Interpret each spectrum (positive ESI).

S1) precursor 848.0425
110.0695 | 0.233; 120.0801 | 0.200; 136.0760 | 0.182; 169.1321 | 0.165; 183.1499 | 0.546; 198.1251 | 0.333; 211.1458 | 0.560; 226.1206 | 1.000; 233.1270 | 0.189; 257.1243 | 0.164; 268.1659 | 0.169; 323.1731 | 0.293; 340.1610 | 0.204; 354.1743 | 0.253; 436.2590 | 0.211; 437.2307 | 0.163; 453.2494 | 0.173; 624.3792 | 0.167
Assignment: Low-mass fragments fit 136.0760 C8H10NO+. Often a marker: 136.0760 (tyrosine immonium); isomers are possible. Eluted at 306 s.

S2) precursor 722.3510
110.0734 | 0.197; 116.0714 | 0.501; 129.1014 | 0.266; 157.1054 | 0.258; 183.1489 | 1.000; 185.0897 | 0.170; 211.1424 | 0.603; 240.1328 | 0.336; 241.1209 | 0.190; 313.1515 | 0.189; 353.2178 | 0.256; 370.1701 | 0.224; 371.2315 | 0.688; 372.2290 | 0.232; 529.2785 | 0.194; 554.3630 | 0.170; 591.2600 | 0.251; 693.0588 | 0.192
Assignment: Low-mass fragments fit 116.0714 C5H10NO2+. Eluted at 202 s.

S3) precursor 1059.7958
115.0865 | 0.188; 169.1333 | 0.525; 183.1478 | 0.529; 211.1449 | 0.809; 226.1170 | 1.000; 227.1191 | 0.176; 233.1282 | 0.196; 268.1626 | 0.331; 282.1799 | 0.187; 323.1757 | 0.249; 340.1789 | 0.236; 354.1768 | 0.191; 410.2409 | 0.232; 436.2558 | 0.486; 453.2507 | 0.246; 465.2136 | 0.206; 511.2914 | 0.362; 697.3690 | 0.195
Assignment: Low-mass fragments fit 115.0865 C5H11N2O+. Eluted at 312 s.

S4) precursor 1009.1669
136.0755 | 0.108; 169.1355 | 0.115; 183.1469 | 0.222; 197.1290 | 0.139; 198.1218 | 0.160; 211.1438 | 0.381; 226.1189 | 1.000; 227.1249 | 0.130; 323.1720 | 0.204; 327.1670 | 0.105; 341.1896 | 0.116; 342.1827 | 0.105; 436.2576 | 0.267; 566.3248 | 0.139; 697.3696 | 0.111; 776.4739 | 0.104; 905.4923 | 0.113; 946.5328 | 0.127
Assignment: No confident match or formula. Eluted at 308 s.

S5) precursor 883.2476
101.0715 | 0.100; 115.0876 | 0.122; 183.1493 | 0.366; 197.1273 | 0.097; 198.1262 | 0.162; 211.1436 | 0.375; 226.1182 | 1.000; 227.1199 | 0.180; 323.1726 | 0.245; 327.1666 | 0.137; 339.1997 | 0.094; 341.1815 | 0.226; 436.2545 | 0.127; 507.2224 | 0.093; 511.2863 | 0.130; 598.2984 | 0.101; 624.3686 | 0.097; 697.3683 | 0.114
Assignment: Low-mass fragments fit 115.0876 C5H11N2O+, 101.0715 C4H9N2O+. Eluted at 305 s.

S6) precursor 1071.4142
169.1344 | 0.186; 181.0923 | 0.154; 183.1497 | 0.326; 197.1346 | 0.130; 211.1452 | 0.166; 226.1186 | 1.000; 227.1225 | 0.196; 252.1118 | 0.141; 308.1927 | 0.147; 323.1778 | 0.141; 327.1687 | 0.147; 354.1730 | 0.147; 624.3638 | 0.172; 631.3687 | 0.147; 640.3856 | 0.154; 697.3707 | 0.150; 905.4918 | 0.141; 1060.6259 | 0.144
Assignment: Low-mass fragments fit 169.1344 C9H17N2O+. Eluted at 329 s.

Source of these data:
Source: Homo sapiens
MS platform: maXis
Sample: method: positive ESI, C18 RP-UPLC, maXis Impact, 10 uL injection; material: breast milk; clinical group: healthy; extract: methanol-water (4:1)
Accession: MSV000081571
